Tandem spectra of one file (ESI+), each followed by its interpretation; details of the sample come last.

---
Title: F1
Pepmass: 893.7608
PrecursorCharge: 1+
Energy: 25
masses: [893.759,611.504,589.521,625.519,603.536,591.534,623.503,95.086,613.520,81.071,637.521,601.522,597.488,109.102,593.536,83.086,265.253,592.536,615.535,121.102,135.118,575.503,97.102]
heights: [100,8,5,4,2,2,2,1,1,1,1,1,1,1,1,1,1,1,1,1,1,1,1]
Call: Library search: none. No confident formula. Fragments with one fitting formula: 135.118 C10H15+, 109.102 C8H13+, 97.102 C7H13+, 95.086 C7H11+, 83.086 C6H11+, 81.071 C6H9+. RT 1017 s.

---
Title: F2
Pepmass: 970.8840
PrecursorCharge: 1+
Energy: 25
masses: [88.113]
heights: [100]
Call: Tentative composition C62H116NO6+. A better scan would help confirm this. RT 1014 s.

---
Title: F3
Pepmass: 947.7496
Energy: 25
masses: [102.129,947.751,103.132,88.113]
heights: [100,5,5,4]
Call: Ion formula C59H104KO6+; adduct and structure open. This ion alone may not settle the call. Much of the strong signal is not assigned to this ion. The spectrum may be mixed. RT 1016 s.

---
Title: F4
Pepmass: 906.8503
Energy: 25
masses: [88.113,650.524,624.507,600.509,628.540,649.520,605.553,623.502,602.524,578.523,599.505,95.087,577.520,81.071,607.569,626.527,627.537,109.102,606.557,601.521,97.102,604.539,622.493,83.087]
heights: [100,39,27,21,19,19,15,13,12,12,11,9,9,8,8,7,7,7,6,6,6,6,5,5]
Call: Main product ions: 605.553 C39H73O4+, 95.087 C7H11+, 81.071 C6H9+. Tentative composition C57H112NO6+. The spectrum may be mixed. RT 1015 s.

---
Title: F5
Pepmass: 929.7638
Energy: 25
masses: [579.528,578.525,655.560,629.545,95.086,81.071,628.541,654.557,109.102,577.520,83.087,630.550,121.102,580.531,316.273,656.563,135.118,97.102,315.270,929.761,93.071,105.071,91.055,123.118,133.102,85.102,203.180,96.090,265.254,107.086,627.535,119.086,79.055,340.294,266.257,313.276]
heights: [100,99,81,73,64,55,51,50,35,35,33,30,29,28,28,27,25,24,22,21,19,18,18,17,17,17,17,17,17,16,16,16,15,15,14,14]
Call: Ion formula C59H102NaO6+; adduct and structure open. This ion alone may not settle the call. The spectrum may be mixed. RT 1016 s.

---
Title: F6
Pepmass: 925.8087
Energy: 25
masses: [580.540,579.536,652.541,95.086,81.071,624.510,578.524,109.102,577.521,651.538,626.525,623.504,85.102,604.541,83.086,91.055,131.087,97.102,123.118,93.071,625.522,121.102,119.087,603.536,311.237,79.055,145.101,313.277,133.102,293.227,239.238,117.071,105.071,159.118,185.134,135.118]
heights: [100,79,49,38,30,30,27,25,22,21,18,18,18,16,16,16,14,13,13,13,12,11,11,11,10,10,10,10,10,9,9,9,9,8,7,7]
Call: Ion formula C59H106NO6+; adduct and structure open. The selected precursor is its M+1 isotope peak. RT 1017 s.

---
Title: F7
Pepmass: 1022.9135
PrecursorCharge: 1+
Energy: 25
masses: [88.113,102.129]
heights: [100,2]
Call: Tentative composition C66H120NO6+. A better scan would help confirm this. RT 1018 s.

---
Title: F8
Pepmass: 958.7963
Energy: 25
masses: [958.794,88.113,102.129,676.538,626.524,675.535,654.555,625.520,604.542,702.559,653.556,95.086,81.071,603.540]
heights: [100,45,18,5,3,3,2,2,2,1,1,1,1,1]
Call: Ion formula C61H106NaO6+; adduct and structure open. The selected precursor is its M+1 isotope peak. The spectrum may be mixed. RT 1017 s.

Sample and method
Organism: Mus musculus
Instrument: Thermo Q Exactive Plus Orbitrap
Genotype: LBP overexpression knock-in (LBP KI/KI)
Material: liver
Treatment: high-fat diet
Method: positive mode, reversed phase C18
Time: 16 weeks
Sample: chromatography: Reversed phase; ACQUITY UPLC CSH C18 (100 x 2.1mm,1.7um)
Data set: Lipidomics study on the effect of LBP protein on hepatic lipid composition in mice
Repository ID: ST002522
